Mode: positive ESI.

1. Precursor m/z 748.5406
strong (>30%): 89.060 [C4H9O2+] 133.086 [C6H13O3+]
medium (5-30%): 85.102 [C6H13+] 177.112 [C8H17O4+] 87.045 [C4H7O2+] 117.091 [C6H13O2+] 229.216 [C14H29O2+]
weak (<5%): 273.242 [C16H33O3+] 90.063 141.164 221.138 131.070 185.190 748.542 [precursor]
-> Tentatively CCCCCCCCCCOCCOCCOCCOCCOCCOCCOCCOCCOCCOCCOCCOCCOCCO or a related isomer (C36H74O14, [M+NH4]+). Confidence 0.58. RT 5.2 min.
Possible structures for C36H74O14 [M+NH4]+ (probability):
CCCCCCCCCCOCCOCCOCCOCCOCCOCCOCCOCCOCCOCCOCCOCCOCCO (0.58)
not listed (0.42)

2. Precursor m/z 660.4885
strong (>30%): 89.060 [C4H9O2+] 133.086 [C6H13O3+]
medium (5-30%): 85.102 [C6H13+] 177.112 [C8H17O4+] 117.091 [C6H13O2+] 87.045 [C4H7O2+] 229.216 [C14H29O2+] 273.242 [C16H33O3+]
weak (<5%): 90.063 643.461 [C32H67O12+ loss of NH3] 141.164 [C10H21+] 185.190 221.138 660.490 [precursor]
-> Tentatively CCCCCCCCCCOCCOCCOCCOCCOCCOCCOCCOCCOCCOCCOCCO or a related isomer (C32H66O12, [M+NH4]+). Confidence 0.59. RT 5.2 min.
Possible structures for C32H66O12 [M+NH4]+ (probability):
CCCCCCCCCCOCCOCCOCCOCCOCCOCCOCCOCCOCCOCCOCCO (0.59)
not listed (0.41)

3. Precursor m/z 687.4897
strong (>30%): 89.060 [C4H9O2+] 133.086 [C6H13O3+]
medium (5-30%): 85.102 [C6H13+] 177.112 [C8H17O4+] 87.045 [C4H7O2+] 117.091 [C6H13O2+]
weak (<5%): 213.185 [C13H25O2+] 90.063 229.216 83.086 141.164 134.089 185.190 131.070
-> Tentatively CCCCCCCCCCOCCOCCOCCOCCOCCOCCOCCOCCOCCOCCOCCOCCO or a related isomer (C34H70O13, [M+H]+). Confidence 0.69. RT 5.2 min.
Possible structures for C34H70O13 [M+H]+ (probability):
CCCCCCCCCCOCCOCCOCCOCCOCCOCCOCCOCCOCCOCCOCCOCCO (0.69)
not listed (0.31)

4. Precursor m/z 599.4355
strong (>30%): 89.060 [C4H9O2+] 133.086 [C6H13O3+]
medium (5-30%): 85.102 [C6H13+] 177.112 [C8H17O4+] 87.045 [C4H7O2+] 117.091 [C6H13O2+]
weak (<5%): 90.063 134.089 229.216 141.164 83.086 213.185 185.190 99.117
-> Tentatively CCCCCCCCCCOCCOCCOCCOCCOCCOCCOCCOCCOCCOCCO or a related isomer (C30H62O11, [M+H]+). Confidence 0.58. RT 5.2 min.
Possible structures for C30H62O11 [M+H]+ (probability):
CCCCCCCCCCOCCOCCOCCOCCOCCOCCOCCOCCOCCOCCO (0.58)
CCCCCCC(CCC)OCCOCCOCCOCCOCCOCCOCCOCCOCCOCCO (0.03)
not listed (0.39)

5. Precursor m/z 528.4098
strong (>30%): 89.060 [C4H9O2+] 133.086 [C6H13O3+]
medium (5-30%): 85.102 [C6H13+] 177.112 [C8H17O4+] 511.383 [C26H55O9+ loss of NH3] 229.216 [C14H29O2+] 371.227 [C16H35O9+] 117.091 [C6H13O2+] 87.045 [C4H7O2+]
weak (<5%): 273.242 [C16H33O3+] 90.063 185.190 [C12H25O+] 134.089 512.387
-> Tentatively CCCCCCCCCCOCCOCCOCCOCCOCCOCCOCCOCCO or a related isomer (C26H54O9, [M+NH4]+). Likely class: Organooxygen compounds. Confidence 0.51. RT 5.2 min.
Possible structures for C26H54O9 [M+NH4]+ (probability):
CCCCCCCCCCOCCOCCOCCOCCOCCOCCOCCOCCO (0.47)
CC(C)CCCCCCCOCCOCCOCCOCCOCCOCCOCCOCCO (0.08)
CCCCCC(CCC)COCCOCCOCCOCCOCCOCCOCCOCCO (0.04)
not listed (0.41)

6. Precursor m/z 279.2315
strong (>30%): 95.086 [C7H11+] 81.070 [C6H9+] 109.101 [C8H13+]
medium (5-30%): 279.231 [precursor] 123.117 [C9H15+] 137.132 [C10H17+] 223.075 121.101 [C9H13+] 173.132 93.070 [C7H9+] 107.086 [C8H11+] 135.117 [C10H15+] 96.089 149.132 [C11H17+]
-> Probably FA 18:3, C18H30O2, as [M+H]+. Confidence 0.83. RT 5.2 min.

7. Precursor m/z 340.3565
strong (>30%): 340.357 [precursor] 155.143 [C10H19O+]
medium (5-30%): 186.221 [C12H28N+] 99.081 [C6H11O+] 91.055 83.086 [C6H11+] 95.086 [C7H11+] 97.102 [C7H13+] 156.146 81.070 [C6H9+]
weak (<5%): 85.065 [C5H9O+] 109.101 [C8H13+] 248.195 184.206 [C12H26N+]
-> Likely formula C22H46NO ([M]+, ion C22H46NO+). Confidence 0.82. RT 5.2 min.
Possible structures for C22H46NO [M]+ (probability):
CCCCCCCCCC[N+](C)(C)CCCCCCCCC(C)=O (in silico) (0.21)
not listed (0.79)

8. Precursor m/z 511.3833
strong (>30%): 89.060 [C4H9O2+] 133.086 [C6H13O3+]
medium (5-30%): 85.102 [C6H13+] 177.112 [C8H17O4+] 117.091 [C6H13O2+] 87.045 [C4H7O2+]
weak (<5%): 90.063 134.089 229.216 185.190 141.164 83.086 99.117 221.138
-> Tentatively CCCCCCCCCCOCCOCCOCCOCCOCCOCCOCCOCCO or a related isomer (C26H54O9, [M+H]+). Confidence 0.60. RT 5.2 min.
Possible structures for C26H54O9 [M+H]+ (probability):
CCCCCCCCCCOCCOCCOCCOCCOCCOCCOCCOCCO (0.60)
not listed (0.40)

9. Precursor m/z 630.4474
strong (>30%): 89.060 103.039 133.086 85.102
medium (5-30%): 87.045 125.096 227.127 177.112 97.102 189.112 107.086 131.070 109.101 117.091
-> Candidate ion formulas, none certain: C34H65NO7P+ (97% of fragment height). Fragments with one fitting formula: 133.086 C6H13O3+, 131.070 C6H11O3+, 125.096 C8H13O+, 117.091 C6H13O2+, 109.101 C8H13+, 107.086 C8H11+, 103.039 C4H7O3+, 97.102 C7H13+, 89.060 C4H9O2+, 87.045 C4H7O2+, 85.102 C6H13+. RT 5.2 min.

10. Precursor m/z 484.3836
strong (>30%): 89.060 [C4H9O2+] 133.086 [C6H13O3+]
medium (5-30%): 85.102 [C6H13+] 177.112 [C8H17O4+] 467.357 [C24H51O8+ loss of NH3] 327.201 [C14H31O8+] 229.216 [C14H29O2+] 468.360 273.242 117.091 [C6H13O2+]
weak (<5%): 90.063 185.190 [C12H25O+] 134.089 141.164
-> Tentatively CCCCCCCCCCOCCOCCOCCOCCOCCOCCOCCO or a related isomer (C24H50O8, [M+NH4]+). Confidence 0.51. RT 5.2 min.
Possible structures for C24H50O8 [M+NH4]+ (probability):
CCCCCCCCCCOCCOCCOCCOCCOCCOCCOCCO (0.51)
not listed (0.49)

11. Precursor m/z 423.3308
strong (>30%): 89.060 [C4H9O2+] 133.086 [C6H13O3+]
medium (5-30%): 85.102 [C6H13+] 177.112 [C8H17O4+] 90.063
weak (<5%): 283.175 [C12H27O7+] 83.086 134.089 141.164 229.216 117.091 87.045 185.190 99.117
-> Tentatively CCCCCCCCCCOCCOCCOCCOCCOCCOCCO or a related isomer (C22H46O7, [M+H]+). Confidence 0.63. RT 5.2 min.
Possible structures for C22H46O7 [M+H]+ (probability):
CCCCCCCCCCOCCOCCOCCOCCOCCOCCO (0.63)
CCCCCC(CCC)COCCOCCOCCOCCOCCOCCO (0.05)
not listed (0.32)

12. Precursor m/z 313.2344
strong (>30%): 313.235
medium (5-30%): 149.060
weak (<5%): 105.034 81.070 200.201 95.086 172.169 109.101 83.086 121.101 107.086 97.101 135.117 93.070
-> Composition C16H34NaO4+; not identified further. This ion alone may not settle the call. RT 5.3 min.

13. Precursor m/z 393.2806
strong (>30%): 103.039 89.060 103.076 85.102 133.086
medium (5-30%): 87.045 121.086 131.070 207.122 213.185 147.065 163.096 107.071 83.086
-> Fragments with one fitting formula: 133.086 C6H13O3+, 131.070 C6H11O3+, 121.086 C5H13O3+, 107.071 C4H11O3+, 103.076 C5H11O2+, 103.039 C4H7O3+, 89.060 C4H9O2+, 87.045 C4H7O2+, 85.102 C6H13+, 83.086 C6H11+. RT 5.3 min.

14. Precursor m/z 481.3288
strong (>30%): 89.060 133.086 103.039 [C4H7O3+]
medium (5-30%): 85.102 [C6H13+] 87.045 [C4H7O2+] 213.185 [C13H25O2+] 177.112 103.076 [C5H11O2+] 131.070 [C6H11O3+] 80.055 102.068
weak (<5%): 95.086 [C7H11+] 117.091 [C6H13O2+] 97.102 [C7H13+]
-> Best ion formula, uncertain: C26H45N2O6+. The call may need more than this one scan. Confidence 0.55. RT 5.3 min.
Possible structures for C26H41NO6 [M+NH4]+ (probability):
7-oxo-glycodeoxycholate, CC(CCC(=O)NCC(=O)O)C1CCC2C3C(=O)CC4CC(O)CCC4(C)C3CC(O)C12C (0.27)
not listed (0.73)

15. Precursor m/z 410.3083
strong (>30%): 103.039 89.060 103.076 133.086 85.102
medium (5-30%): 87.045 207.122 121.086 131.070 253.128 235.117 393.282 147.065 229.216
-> Precursor loses NH3 to 393.282. Fragments with one fitting formula: 133.086 C6H13O3+, 131.070 C6H11O3+, 121.086 C5H13O3+, 103.076 C5H11O2+, 103.039 C4H7O3+, 89.060 C4H9O2+, 87.045 C4H7O2+, 85.102 C6H13+. RT 5.3 min.

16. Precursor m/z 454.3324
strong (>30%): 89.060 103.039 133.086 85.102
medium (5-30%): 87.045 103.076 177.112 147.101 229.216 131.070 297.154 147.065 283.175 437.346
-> Fragments with one fitting formula: 147.101 C7H15O3+, 133.086 C6H13O3+, 131.070 C6H11O3+, 103.076 C5H11O2+, 103.039 C4H7O3+, 89.060 C4H9O2+, 87.045 C4H7O2+, 85.102 C6H13+. RT 5.3 min.

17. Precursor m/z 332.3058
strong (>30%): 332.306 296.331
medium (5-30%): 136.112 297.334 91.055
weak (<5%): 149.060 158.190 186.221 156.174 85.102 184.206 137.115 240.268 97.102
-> Fragments with one fitting formula: 136.112 C9H14N+, 91.055 C7H7+. RT 5.3 min.

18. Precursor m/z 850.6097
strong (>30%): 89.060 [C4H9O2+] 133.086 [C6H13O3+]
medium (5-30%): 177.112 [C8H17O4+] 85.102 [C6H13+] 87.045 [C4H7O2+] 117.091 [C6H13O2+] 243.232 [C15H31O2+]
weak (<5%): 131.070 [C6H11O3+] 97.102 90.063 287.258 134.089 221.138 155.179
-> Tentatively CCCCCCCCCCCOCCOCCOCCOCCOCCOCCOCCOCCOCCOCCOCCOCCOCCOCCOCCO or a related isomer (C41H84O16, [M+NH4]+). Confidence 0.52. RT 5.3 min.
Possible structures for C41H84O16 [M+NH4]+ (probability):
CCCCCCCCCCCOCCOCCOCCOCCOCCOCCOCCOCCOCCOCCOCCOCCOCCOCCOCCO (0.40)
not listed (0.60)

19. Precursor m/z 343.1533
strong (>30%): 163.075 [C10H11O2+] 105.034 [C7H5O+]
medium (5-30%): 164.078 106.037
weak (<5%): 95.049
-> Tentatively Di(propylene glycol) dibenzoate, CC(COCC(C)OC(=O)c1ccccc1)OC(=O)c1ccccc1 (C20H22O5, [M+H]+). Confidence 0.61. RT 5.3 min.
Possible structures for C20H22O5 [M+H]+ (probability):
Di(propylene glycol) dibenzoate, CC(COCC(C)OC(=O)c1ccccc1)OC(=O)c1ccccc1 (0.61)
2-(2-benzoyloxypropoxy)propyl benzoate, CC(COC(=O)c1ccccc1)OCC(C)OC(=O)c1ccccc1 (0.11)
3-(3-benzoyloxypropoxy)propyl benzoate, O=C(OCCCOCCCOC(=O)c1ccccc1)c1ccccc1 (0.10)
2-(1-benzoyloxypropan-2-yloxy)propyl benzoate, CC(COC(=O)c1ccccc1)OC(C)COC(=O)c1ccccc1 (0.09)
not listed (0.09)

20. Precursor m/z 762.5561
strong (>30%): 421.232 89.060 [C4H9O2+] 133.086 [C6H13O3+]
medium (5-30%): 321.143 146.982 422.235 177.112 [C8H17O4+] 85.102 [C6H13+] 87.045 [C4H7O2+] 365.135 117.091 [C6H13O2+] 221.055
weak (<5%): 243.232 [C15H31O2+] 203.044
-> Best ion formula, uncertain: C37H80NO14+. Confidence 0.79. RT 5.3 min.

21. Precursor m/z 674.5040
strong (>30%): 89.060 [C4H9O2+] 133.086 [C6H13O3+]
medium (5-30%): 85.102 [C6H13+] 177.112 [C8H17O4+] 117.091 [C6H13O2+] 87.045 [C4H7O2+] 243.232 [C15H31O2+]
weak (<5%): 90.063 287.258 221.138 99.117 134.089 97.102 155.179
-> Tentatively CCCCCCCCCCCOCCOCCOCCOCCOCCOCCOCCOCCOCCOCCOCCO or a related isomer (C33H68O12, [M+NH4]+). Confidence 0.62. RT 5.3 min.
Possible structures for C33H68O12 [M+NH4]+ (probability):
CCCCCCCCCCCOCCOCCOCCOCCOCCOCCOCCOCCOCCOCCOCCO (0.62)
not listed (0.38)

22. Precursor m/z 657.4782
strong (>30%): 89.060 [C4H9O2+] 133.086 [C6H13O3+]
medium (5-30%): 85.102 [C6H13+] 177.112 [C8H17O4+] 87.045 [C4H7O2+] 117.091 [C6H13O2+]
weak (<5%): 90.063 134.089 97.102 99.117 243.232 227.200 131.070 155.179
-> Tentatively CCCCCCCCCCCOCCOCCOCCOCCOCCOCCOCCOCCOCCOCCOCCO or a related isomer (C33H68O12, [M+H]+). Confidence 0.52. RT 5.3 min.
Possible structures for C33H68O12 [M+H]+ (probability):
CCCCCCCCCCCOCCOCCOCCOCCOCCOCCOCCOCCOCCOCCOCCO (0.52)
not listed (0.48)

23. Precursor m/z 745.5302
strong (>30%): 89.060 [C4H9O2+] 133.086 [C6H13O3+]
medium (5-30%): 85.102 [C6H13+] 87.045 [C4H7O2+] 177.112 [C8H17O4+] 117.091 [C6H13O2+] 227.200 [C14H27O2+]
weak (<5%): 90.063 97.102 [C7H13+] 131.070 227.127 99.117 134.089 83.086
-> Best ion formula, uncertain: C37H77O14+. Confidence 0.83. RT 5.3 min.

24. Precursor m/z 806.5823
strong (>30%): 89.060 [C4H9O2+] 133.086 [C6H13O3+]
medium (5-30%): 85.102 [C6H13+] 177.112 [C8H17O4+] 87.045 [C4H7O2+] 117.091 [C6H13O2+]
weak (<5%): 243.232 [C15H31O2+] 90.064 131.070 97.102 134.089 287.258 806.586 [precursor] 221.138
-> Tentatively CCCCCCCCCCCOCCOCCOCCOCCOCCOCCOCCOCCOCCOCCOCCOCCOCCOCCO or a related isomer (C39H80O15, [M+NH4]+). Confidence 0.51. RT 5.4 min.
Possible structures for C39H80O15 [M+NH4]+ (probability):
CCCCCCCCCCCOCCOCCOCCOCCOCCOCCOCCOCCOCCOCCOCCOCCOCCOCCO (0.51)
not listed (0.49)

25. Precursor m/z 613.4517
strong (>30%): 89.060 [C4H9O2+] 133.086 [C6H13O3+]
medium (5-30%): 85.102 [C6H13+] 177.112 [C8H17O4+] 87.045 [C4H7O2+] 117.091 [C6H13O2+]
weak (<5%): 90.063 134.089 243.231 99.117 97.102 227.200 155.179 131.070
-> Tentatively CCCCCCCCCCCOCCOCCOCCOCCOCCOCCOCCOCCOCCOCCO or a related isomer (C31H64O11, [M+H]+). Confidence 0.58. RT 5.4 min.
Possible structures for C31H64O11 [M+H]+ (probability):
CCCCCCCCCCCOCCOCCOCCOCCOCCOCCOCCOCCOCCOCCO (0.58)
not listed (0.42)

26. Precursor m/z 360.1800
strong (>30%): 163.075 [C10H11O2+] 105.034 [C7H5O+]
medium (5-30%): 164.078
weak (<5%): 106.037 91.055
-> Tentatively Di(propylene glycol) dibenzoate, CC(COCC(C)OC(=O)c1ccccc1)OC(=O)c1ccccc1 (C20H22O5, [M+NH4]+). Confidence 0.63. RT 5.4 min.
Possible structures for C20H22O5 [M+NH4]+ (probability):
Di(propylene glycol) dibenzoate, CC(COCC(C)OC(=O)c1ccccc1)OC(=O)c1ccccc1 (0.63)
2-(2-benzoyloxypropoxy)propyl benzoate, CC(COC(=O)c1ccccc1)OCC(C)OC(=O)c1ccccc1 (0.14)
2-(1-benzoyloxypropan-2-yloxy)propyl benzoate, CC(COC(=O)c1ccccc1)OC(C)COC(=O)c1ccccc1 (0.06)
3-(3-benzoyloxypropoxy)propyl benzoate, O=C(OCCCOCCCOC(=O)c1ccccc1)c1ccccc1 (0.04)
not listed (0.13)

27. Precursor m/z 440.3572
strong (>30%): 89.060 [C4H9O2+] 133.086 [C6H13O3+]
medium (5-30%): 85.102 [C6H13+] 423.331 [C22H47O7+ loss of NH3] 177.112 [C8H17O4+] 283.175 [C12H27O7+] 229.216 [C14H29O2+] 87.045 [C4H7O2+] 90.063 83.086 [C6H11+] 424.335
weak (<5%): 121.065 [C8H9O+] 134.089 95.086
-> Tentatively CCCCCCCCCCOCCOCCOCCOCCOCCOCCO or a related isomer (C22H46O7, [M+NH4]+). Likely class: Organooxygen compounds. Confidence 0.51. RT 5.4 min.
Possible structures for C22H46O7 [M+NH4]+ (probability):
CCCCCCCCCCOCCOCCOCCOCCOCCOCCO (0.40)
CC(C)CCCCCCCOCCOCCOCCOCCOCCOCCO (0.06)
not listed (0.54)

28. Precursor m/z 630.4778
strong (>30%): 89.060 [C4H9O2+] 133.086 [C6H13O3+]
medium (5-30%): 85.102 [C6H13+] 177.112 [C8H17O4+] 117.091 [C6H13O2+] 243.232 [C15H31O2+] 87.045 [C4H7O2+] 613.452 [C31H65O11+ loss of NH3] 287.257 [C17H35O3+]
weak (<5%): 90.063 221.138 134.089 155.179 99.117
-> Tentatively CCCCCCCCCCCOCCOCCOCCOCCOCCOCCOCCOCCOCCOCCO or a related isomer (C31H64O11, [M+NH4]+). Confidence 0.58. RT 5.4 min.
Possible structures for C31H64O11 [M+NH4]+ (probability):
CCCCCCCCCCCOCCOCCOCCOCCOCCOCCOCCOCCOCCOCCO (0.58)
not listed (0.42)

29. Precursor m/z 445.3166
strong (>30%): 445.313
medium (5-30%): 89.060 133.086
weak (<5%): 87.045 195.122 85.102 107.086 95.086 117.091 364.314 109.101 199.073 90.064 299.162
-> Candidate ion formulas, none certain: C24H45O7+ (83% of fragment height). The first would be C24H44O7 as [M+H]+. Assuming C24H45O7+: fragment formulas: 195.122 C8H19O5+, 117.091 C6H13O2+, 109.101 C8H13+, 107.086 C8H11+, 95.086 C7H11+, 87.045 C4H7O2+, 85.102 C6H13+. RT 5.4 min.

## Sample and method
Listed for the study as a whole: Homo sapiens, environmental samples
MS platform: Orbitrap (Q-Exactive)
Study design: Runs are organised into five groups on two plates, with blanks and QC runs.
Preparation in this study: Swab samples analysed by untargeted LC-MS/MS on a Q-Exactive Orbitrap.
Material: swab
